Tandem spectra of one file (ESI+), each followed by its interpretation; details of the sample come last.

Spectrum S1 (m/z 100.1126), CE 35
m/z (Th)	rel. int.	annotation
100.112	478	C6H14N+ (precursor)
98.060	119
83.086	1000	C6H11+ (loss of NH3)
82.066	135
69.034	358
58.029	401
55.055	304	C4H7+ (loss of C2H7N)
Annotation: Best ion formula, uncertain: C6H14N+. This spectrum alone may not be enough to confirm it. The spectrum may be mixed. Elutes at 15.4 min.

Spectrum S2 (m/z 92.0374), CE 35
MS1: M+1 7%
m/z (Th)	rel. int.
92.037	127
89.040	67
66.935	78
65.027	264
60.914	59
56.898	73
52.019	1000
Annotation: Neutral losses: HCN to 65.027. Elutes at 15.5 min.

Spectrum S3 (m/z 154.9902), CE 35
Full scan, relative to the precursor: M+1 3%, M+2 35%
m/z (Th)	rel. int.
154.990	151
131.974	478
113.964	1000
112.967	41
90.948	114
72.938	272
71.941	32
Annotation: Reads as inorganic or metal-containing ion. Elutes at 15.6 min.

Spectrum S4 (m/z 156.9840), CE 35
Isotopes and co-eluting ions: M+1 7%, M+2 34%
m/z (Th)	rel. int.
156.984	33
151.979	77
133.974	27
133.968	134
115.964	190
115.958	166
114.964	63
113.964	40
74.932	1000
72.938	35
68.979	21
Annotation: Reads as inorganic or metal-containing ion. Elutes at 15.8 min.

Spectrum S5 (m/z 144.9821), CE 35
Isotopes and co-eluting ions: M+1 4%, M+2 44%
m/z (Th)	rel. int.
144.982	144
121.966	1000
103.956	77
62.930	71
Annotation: Reads as inorganic or metal-containing ion. Elutes at 15.9 min.

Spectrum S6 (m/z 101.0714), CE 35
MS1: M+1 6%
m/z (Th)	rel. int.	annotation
101.071	91	C4H9N2O+ (precursor)
98.061	28
84.089	31
83.086	347
82.066	35
69.034	84
60.045	69	C2H6NO+ (loss of C2H3N)
59.061	1000	C2H7N2+ (loss of C2H2O)
58.029	101	C2H4NO+ (loss of C2H5N)
55.055	100
Annotation: C4H9N2O+; most likely C4H8N2O as [M+H]+. No structure assigned. Elutes at 16.0 min.
Ranked candidates for C4H8N2O [M+H]+: CC(=O)N(C)C=N (in silico) (20%); other (80%)

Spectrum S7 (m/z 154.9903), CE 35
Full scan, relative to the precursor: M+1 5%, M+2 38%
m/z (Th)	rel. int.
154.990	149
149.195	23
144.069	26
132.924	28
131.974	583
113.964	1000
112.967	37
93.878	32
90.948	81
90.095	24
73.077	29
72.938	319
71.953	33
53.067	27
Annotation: Reads as inorganic or metal-containing ion. Elutes at 16.5 min.

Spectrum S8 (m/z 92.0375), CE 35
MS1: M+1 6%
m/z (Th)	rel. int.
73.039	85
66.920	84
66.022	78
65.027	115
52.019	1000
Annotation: Neutral losses: HCN to 65.027. Elutes at 16.7 min.

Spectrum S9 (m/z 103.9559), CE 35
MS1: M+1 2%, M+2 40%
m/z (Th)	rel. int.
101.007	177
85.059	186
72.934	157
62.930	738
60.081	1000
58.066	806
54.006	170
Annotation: No confident match or formula. Elutes at 17.3 min.

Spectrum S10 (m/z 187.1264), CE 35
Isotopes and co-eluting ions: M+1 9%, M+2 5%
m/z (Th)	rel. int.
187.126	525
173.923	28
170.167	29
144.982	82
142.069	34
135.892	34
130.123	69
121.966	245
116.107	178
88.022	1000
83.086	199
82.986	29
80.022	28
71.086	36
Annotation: Ranked ion formulas (unconfirmed): C9H19N2S+ 0.51. If right, neutral C9H18N2S, [M+H]+. If C9H19N2S+: main product ions: 88.022 C3H6NS+, 83.086 C6H11+. Elutes at 17.4 min.

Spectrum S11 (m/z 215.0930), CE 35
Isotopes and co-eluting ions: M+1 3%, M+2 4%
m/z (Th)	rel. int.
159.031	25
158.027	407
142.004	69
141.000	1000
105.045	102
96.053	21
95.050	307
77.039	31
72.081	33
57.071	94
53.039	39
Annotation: Unknown. Elutes at 17.4 min.

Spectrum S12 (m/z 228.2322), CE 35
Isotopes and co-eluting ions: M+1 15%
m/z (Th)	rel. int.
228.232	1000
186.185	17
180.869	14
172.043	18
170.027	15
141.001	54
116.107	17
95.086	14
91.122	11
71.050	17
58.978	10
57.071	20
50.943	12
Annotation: Best ion formula, uncertain: C14H30NO+. This spectrum alone may not be enough to confirm it. Elutes at 17.4 min.

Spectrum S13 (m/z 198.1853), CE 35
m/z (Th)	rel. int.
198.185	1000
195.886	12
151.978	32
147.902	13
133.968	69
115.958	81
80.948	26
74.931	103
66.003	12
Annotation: Best ion formula, uncertain: C12H24NO+. This spectrum alone may not be enough to confirm it. The spectrum may be mixed. Elutes at 17.4 min.

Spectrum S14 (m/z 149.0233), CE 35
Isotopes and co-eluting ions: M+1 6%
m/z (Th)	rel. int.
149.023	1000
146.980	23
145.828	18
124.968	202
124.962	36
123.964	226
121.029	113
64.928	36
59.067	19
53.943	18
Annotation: Best ion formula, uncertain: C8H5O3+. Elutes at 17.5 min.

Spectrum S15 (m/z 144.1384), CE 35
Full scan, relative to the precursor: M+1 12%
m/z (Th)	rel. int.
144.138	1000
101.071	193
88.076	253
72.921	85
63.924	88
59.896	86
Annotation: The ion is C8H18NO+. Elutes at 17.5 min.

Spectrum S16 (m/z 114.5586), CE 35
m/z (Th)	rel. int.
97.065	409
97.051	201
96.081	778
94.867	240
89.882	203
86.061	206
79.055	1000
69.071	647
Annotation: Not annotated. The spectrum may be mixed. Elutes at 17.5 min.

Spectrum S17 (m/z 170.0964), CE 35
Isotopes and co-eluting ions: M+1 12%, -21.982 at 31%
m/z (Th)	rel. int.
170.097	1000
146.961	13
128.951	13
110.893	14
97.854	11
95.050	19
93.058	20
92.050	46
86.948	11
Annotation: The ion is C12H12N+. Elutes at 17.6 min.

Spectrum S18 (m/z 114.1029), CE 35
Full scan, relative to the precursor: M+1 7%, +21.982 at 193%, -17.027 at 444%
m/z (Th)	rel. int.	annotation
114.103	1000	C5H12N3+ (precursor)
97.085	33
97.076	59	C5H9N2+ (loss of NH3)
96.081	531
96.045	16
95.061	24
94.066	13
86.080	17
86.061	30
85.077	58	C4H9N2+ (loss of CH3N)
84.064	14
83.061	224	C4H7N2+ (loss of CH5N)
81.058	16
79.055	19
74.048	29
72.938	19
72.081	264	C4H10N+ (loss of CH2N2)
72.045	34
71.069	50
71.061	72	C3H7N2+ (loss of C2H5N)
70.066	510	C4H8N+ (loss of CH4N2)
68.050	29	C4H6N+ (loss of CH6N2)
60.045	22
59.061	31	C2H7N2+ (loss of C3H5N)
58.066	56	C3H8N+ (loss of C2H4N2)
56.050	76	C3H6N+ (loss of C2H6N2)
55.055	28	C4H7+ (loss of CH5N3)
54.035	29	C3H4N+ (loss of C2H8N2)
Annotation: The ion is C5H12N3+. Elutes at 18.0 min.

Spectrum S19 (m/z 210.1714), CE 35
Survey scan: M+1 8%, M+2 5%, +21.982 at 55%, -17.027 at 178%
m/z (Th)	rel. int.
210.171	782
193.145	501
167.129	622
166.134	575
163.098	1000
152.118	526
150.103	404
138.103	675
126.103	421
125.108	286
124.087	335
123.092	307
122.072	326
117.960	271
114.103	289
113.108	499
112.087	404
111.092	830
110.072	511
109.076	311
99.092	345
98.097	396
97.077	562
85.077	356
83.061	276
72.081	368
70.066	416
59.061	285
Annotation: Neutral losses: NH3 to 193.145. Elutes at 18.0 min.

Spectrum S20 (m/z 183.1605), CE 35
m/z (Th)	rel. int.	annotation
183.160	408	C9H19N4+ (precursor)
173.993	133
166.134	166	C9H16N3+ (loss of NH3)
165.114	104
159.969	210
141.959	183
140.118	269	C7H14N3+ (loss of C2H5N)
139.123	126	C8H15N2+ (loss of CH4N2)
139.098	93	C6H11N4+ (loss of C3H8)
139.087	103
138.103	117	C7H12N3+ (loss of C2H7N)
136.087	119
131.974	379
125.108	173	C7H13N2+ (loss of C2H6N2)
125.071	93
124.087	170	C6H10N3+ (loss of C3H9N)
123.092	132	C7H11N2+ (loss of C2H8N2)
114.103	141	C5H12N3+ (loss of C4H7N)
113.964	915
112.087	348	C5H10N3+ (loss of C4H9N)
111.092	1000	C6H11N2+ (loss of C3H8N2)
101.035	222
98.097	100	C6H12N+ (loss of C3H7N3)
97.077	166	C5H9N2+ (loss of C4H10N2)
72.938	128
72.081	233	C4H10N+
70.066	171	C4H8N+
59.061	110	C2H7N2+
Annotation: C9H19N4+; most likely C9H18N4 as [M+H]+. No structure assigned. The spectrum may be mixed. Elutes at 18.0 min.
Ranked candidates for C9H18N4 [M+H]+: 2,6,10,13-tetrazatricyclo[7.3.1.05,13]tridecane, C1CC2NCCC3NCCC(N1)N32 (8%); CN=NC1=CN(CCCN)CCC1 (3%); other (89%)

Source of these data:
Mass spectrometer: Thermo Q Exactive HF hybrid Orbitrap
Run type: pooled QC
Sample: material: Phytoplankton
Study: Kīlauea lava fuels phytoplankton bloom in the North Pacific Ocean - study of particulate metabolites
